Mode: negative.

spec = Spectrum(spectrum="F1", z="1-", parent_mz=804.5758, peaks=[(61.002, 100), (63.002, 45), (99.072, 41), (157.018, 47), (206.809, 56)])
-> The ion is C43H83NO10P-. Much of the strong signal is not assigned to this ion. Retention time: 888 s.

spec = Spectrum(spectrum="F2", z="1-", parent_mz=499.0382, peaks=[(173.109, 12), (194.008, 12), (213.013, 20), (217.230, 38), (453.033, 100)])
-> Precursor loses CH2O2 to 453.033. Small ions: 173.109 C11H13N2-. Retention time: 917 s.

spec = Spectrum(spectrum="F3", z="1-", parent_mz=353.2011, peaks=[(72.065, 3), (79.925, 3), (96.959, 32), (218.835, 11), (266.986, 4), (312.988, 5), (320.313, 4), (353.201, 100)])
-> The ion is C16H33O6S-. This ion alone may not settle the call. Retention time: 1052 s.

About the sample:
Organism or sample type: Mus musculus
Acquired on: Thermo Q Exactive HF-X Orbitrap
Method: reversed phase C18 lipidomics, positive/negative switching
Extract: water/methanol/MTBE liquid-liquid partition
Strain: C57BL/6J
Genotype: p53 K316P mutant
Material: liver
Sample: experimental factor(s): p53 K316P m/m
Dataset: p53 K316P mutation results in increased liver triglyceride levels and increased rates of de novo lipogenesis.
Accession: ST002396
